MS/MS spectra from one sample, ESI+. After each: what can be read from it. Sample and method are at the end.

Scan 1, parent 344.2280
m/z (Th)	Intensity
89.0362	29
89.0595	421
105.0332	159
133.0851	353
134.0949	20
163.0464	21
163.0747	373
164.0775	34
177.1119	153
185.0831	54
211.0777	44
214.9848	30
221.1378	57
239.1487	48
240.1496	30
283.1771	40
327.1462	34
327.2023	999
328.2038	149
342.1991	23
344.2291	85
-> The ion is C14H34NO8+. Likely class: Organooxygen compounds. (p = 1.00). RT 2.1 min.
Peaks: 89.0595: C4H9O2+ | 105.0332: C7H5O+ | 133.0851: C6H13O3+ | 163.0747: C10H11O2+ | 177.1119: C8H17O4+ | 239.1487: C10H23O6+ | 344.2291: C14H34NO8+ precursor

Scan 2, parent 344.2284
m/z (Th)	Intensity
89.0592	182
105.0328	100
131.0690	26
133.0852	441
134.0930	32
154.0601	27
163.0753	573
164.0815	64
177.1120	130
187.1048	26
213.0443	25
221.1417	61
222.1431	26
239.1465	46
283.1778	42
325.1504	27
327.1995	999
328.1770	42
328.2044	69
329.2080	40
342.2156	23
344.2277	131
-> The ion is C14H34NO8+. (p = 1.00). RT 2.1 min.
Peaks: 89.0592: C4H9O2+ | 105.0328: C7H5O+ | 133.0852: C6H13O3+ | 163.0753: C10H11O2+ | 177.1120: C8H17O4+ | 344.2277: C14H34NO8+ precursor

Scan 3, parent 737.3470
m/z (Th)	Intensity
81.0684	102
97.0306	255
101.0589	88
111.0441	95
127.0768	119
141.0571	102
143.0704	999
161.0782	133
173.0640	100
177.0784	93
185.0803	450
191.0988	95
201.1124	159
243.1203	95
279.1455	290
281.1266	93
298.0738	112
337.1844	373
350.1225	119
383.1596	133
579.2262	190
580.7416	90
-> By mass alone: 143.0704 C7H11O3+, 111.0441 C6H7O2+. No confident formula. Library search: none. RT 2.1 min.

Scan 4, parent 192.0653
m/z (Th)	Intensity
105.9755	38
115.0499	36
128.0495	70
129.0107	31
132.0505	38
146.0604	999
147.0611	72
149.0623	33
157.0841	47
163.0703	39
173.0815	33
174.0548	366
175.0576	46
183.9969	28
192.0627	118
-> [M+H]+ of C10H9NO3; best candidate, uncertain: (2-oxo-2,3-dihydro-1H-indol-3-yl)acetic acid, O=C(O)CC1C(O)=Nc2ccccc21. This scan alone may not settle the call. (p = 0.57). RT 2.2 min.
Peaks: 128.0495: C9H6N+ | 146.0604: C9H8NO+ | 174.0548: C10H8NO2+
Chance of each structure for C10H9NO3 [M+H]+: (2-oxo-2,3-dihydro-1H-indol-3-yl)acetic acid, O=C(O)CC1C(O)=Nc2ccccc21: 0.57 | 5-hydroxyindole-3-acetic acid, O=C(O)Cc1c[nH]c2ccc(O)cc12: 0.04 | other: 0.39

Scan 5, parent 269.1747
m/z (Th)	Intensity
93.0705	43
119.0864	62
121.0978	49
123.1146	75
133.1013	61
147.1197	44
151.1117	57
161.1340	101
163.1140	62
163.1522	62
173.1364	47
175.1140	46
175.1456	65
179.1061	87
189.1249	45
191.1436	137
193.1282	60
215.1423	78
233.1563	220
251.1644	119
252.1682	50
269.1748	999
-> The ion is C15H25O4+. RT 2.2 min.

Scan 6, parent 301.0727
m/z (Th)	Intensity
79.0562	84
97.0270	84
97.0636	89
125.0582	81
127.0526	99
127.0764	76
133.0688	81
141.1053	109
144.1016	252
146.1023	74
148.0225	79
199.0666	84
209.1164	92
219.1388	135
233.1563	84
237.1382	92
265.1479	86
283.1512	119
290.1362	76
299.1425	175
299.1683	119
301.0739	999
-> Ion formula probably C16H14ClN2O2+. This scan alone may not settle the call. RT 2.2 min.

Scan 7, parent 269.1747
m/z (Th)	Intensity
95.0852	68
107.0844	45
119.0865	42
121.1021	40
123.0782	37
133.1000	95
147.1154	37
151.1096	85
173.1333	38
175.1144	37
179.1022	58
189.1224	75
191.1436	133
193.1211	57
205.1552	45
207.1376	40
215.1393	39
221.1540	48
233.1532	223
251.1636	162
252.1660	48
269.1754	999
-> The ion is C15H25O4+. This scan alone may not settle the call. RT 2.2 min.

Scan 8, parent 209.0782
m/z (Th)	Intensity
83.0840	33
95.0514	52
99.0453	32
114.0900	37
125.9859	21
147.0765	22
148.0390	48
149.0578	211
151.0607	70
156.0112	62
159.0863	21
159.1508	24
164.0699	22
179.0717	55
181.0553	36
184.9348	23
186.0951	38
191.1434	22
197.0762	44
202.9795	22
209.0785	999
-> Ion formula probably C9H14NaO4+. This scan alone may not settle the call. RT 2.2 min.

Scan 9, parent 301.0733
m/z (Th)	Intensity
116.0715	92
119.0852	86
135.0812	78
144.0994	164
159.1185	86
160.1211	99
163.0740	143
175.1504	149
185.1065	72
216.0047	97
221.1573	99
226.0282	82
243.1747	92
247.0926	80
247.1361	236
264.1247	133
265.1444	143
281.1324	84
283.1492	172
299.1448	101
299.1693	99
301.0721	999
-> Ion formula probably C16H14ClN2O2+. This scan alone may not settle the call. RT 2.2 min.

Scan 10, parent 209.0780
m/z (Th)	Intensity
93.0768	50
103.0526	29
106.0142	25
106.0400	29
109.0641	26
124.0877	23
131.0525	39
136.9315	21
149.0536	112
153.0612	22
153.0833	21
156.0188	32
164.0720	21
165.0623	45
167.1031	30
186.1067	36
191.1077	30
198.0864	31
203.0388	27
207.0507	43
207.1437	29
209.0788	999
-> Ion formula probably C9H14NaO4+. This scan alone may not settle the call. RT 2.2 min.

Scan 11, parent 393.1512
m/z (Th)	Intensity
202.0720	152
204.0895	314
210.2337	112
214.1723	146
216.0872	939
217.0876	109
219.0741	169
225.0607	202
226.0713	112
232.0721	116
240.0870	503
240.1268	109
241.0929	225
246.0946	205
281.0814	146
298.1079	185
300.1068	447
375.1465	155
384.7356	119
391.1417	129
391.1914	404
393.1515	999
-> [M+H]+ of C16H20N6O6; best candidate, uncertain: COC(=O)NC(C(=O)OC)C(O)Cc1c(C)nc2n(C)c3nc[nH]c3c(=O)n12. This scan alone may not settle the call. (p = 0.61). RT 2.3 min.
Peaks: 202.0720: C9H8N5O+ | 204.0895: C11H12N2O2+• | 216.0872: C10H10N5O+ | 225.0607: C8H9N4O4+ | 246.0946: C8H14N4O5+• | 393.1515: C16H21N6O6+ precursor
Chance of each structure for C16H20N6O6 [M+H]+: COC(=O)NC(C(=O)OC)C(O)Cc1c(C)nc2n(C)c3nc[nH]c3c(=O)n12: 0.61 | other: 0.39

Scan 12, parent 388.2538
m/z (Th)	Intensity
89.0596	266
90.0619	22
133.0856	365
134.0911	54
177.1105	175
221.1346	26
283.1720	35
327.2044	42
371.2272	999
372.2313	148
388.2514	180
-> [M+NH4]+ of C16H34O9, probably Octaethylene glycol, OCCOCCOCCOCCOCCOCCOCCOCCO. This scan alone may not settle the call. (p = 0.78). RT 2.3 min.
Peaks: 89.0596: C4H9O2+ from *CCOCCO | 133.0856: C6H13O3+ from *CCOCCOCCO | 371.2272: C16H35O9+ | 388.2514: C16H38NO9+ precursor
Chance of each structure for C16H34O9 [M+NH4]+: Octaethylene glycol, OCCOCCOCCOCCOCCOCCOCCOCCO: 0.78 | other: 0.22

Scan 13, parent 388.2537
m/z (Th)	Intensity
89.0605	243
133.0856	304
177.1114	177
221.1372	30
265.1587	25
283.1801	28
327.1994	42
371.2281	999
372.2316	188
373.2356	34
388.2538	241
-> Ion formula probably C16H38NO9+. This scan alone may not settle the call. RT 2.3 min.

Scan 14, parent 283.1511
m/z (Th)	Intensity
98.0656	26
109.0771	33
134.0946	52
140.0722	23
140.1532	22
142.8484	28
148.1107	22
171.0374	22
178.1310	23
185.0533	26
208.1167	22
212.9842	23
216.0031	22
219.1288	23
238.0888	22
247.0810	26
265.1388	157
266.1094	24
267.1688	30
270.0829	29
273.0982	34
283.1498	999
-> Ion formula probably C13H24NaO5+. Another ion of the same compound would help confirm this. RT 2.3 min.

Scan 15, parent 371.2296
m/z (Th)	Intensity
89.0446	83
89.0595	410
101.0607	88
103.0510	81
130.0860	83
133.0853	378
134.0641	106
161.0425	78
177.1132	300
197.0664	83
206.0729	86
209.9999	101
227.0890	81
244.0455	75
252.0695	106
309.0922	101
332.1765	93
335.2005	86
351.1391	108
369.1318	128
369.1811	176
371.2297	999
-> By mass alone: 133.0853 C6H13O3+, 130.0860 C6H12NO2+, 89.0595 C4H9O2+. Often a marker: 133.0853 (polyethylene glycol unit), 89.0595 (polyethylene glycol unit); isomers are possible. No confident formula. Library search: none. RT 2.3 min.

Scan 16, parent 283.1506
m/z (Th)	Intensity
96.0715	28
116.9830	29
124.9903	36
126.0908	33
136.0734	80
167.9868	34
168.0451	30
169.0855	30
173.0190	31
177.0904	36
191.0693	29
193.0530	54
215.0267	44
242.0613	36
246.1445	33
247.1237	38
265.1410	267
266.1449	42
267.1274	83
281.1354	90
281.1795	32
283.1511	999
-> By mass alone: 126.0908 C7H12NO+. No confident formula. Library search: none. RT 2.3 min.

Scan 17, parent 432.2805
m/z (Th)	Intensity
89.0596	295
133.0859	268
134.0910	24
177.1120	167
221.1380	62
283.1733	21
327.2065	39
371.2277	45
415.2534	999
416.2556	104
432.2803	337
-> [M+NH4]+ of C18H38O10, probably Nonaethylene glycol, OCCOCCOCCOCCOCCOCCOCCOCCOCCO. Likely class: Organooxygen compounds. (p = 0.87). RT 2.4 min.
Peaks: 89.0596: C4H9O2+ from *CCOCCO | 133.0859: C6H13O3+ from *CCOCCOCCO | 177.1120: C8H17O4+ from *CCOCCOCCOCCO | 221.1380: C10H21O5+ from *CCOCCOCCOCCOCCO | 371.2277: C16H35O9+ from *OCCOCCOCCOCCOCCOCCOCCOCCO | 415.2534: C18H39O10+ | 432.2803: C18H42NO10+ precursor
Chance of each structure for C18H38O10 [M+NH4]+: Nonaethylene glycol, OCCOCCOCCOCCOCCOCCOCCOCCOCCO: 0.87 | other: 0.13

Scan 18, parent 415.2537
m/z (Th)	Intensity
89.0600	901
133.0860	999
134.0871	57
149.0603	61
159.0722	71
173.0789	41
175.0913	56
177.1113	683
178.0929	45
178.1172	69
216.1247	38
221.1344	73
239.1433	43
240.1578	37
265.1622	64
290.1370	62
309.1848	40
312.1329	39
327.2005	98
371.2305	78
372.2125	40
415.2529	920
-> [M+H]+ of C18H38O10, probably Nonaethylene glycol, OCCOCCOCCOCCOCCOCCOCCOCCOCCO. Likely class: Organooxygen compounds. This scan alone may not settle the call. (p = 0.90). RT 2.4 min.
Peaks: 89.0600: C4H9O2+ from *CCOCCO | 133.0860: C6H13O3+ from *CCOCCOCCO | 149.0603: C9H9O2+ | 177.1113: C8H17O4+ from *CCOCCOCCOCCO | 327.2005: C14H31O8+ from *OCCOCCOCCOCCOCCOCCOCCO | 415.2529: C18H39O10+ precursor
Chance of each structure for C18H38O10 [M+H]+: Nonaethylene glycol, OCCOCCOCCOCCOCCOCCOCCOCCOCCO: 0.90 | other: 0.10

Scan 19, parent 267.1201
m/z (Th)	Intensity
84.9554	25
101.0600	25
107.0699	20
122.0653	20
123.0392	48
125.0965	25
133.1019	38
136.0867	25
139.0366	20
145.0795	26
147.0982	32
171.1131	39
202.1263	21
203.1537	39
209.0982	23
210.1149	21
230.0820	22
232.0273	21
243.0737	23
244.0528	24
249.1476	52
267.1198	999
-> The ion is C12H20NaO5+. Another ion of the same compound would help confirm this. RT 2.4 min.

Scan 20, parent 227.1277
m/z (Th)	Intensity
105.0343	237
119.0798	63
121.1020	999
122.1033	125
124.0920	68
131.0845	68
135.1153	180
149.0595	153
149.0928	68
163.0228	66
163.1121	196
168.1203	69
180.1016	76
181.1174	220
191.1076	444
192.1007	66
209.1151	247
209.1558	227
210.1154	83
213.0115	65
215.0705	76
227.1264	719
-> C12H19O4+; most likely C12H18O4 as [M+H]+. No structure assigned. RT 2.4 min.

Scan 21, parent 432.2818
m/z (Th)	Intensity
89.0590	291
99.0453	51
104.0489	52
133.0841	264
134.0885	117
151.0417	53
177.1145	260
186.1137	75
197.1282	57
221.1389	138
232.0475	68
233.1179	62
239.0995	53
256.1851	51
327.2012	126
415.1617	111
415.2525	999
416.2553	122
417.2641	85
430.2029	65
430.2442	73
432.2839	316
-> By mass alone: 104.0489 C7H6N+, 89.0590 C4H9O2+. Often a marker: 89.0590 (polyethylene glycol unit); isomers are possible. No confident formula. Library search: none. RT 2.4 min.

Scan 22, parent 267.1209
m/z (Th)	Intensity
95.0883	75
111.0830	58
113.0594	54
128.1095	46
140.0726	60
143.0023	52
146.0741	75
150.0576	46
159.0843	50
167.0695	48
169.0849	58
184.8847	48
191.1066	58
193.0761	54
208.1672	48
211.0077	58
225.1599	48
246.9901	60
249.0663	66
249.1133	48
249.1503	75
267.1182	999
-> Ion formula probably C12H20NaO5+. Another ion of the same compound would help confirm this. RT 2.5 min.

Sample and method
Source: Homo sapiens
Instrument: maXis
Sample: material: feces
Project: Danone fermentation study
Tags: fecal, fermentation, fermented foods
Repository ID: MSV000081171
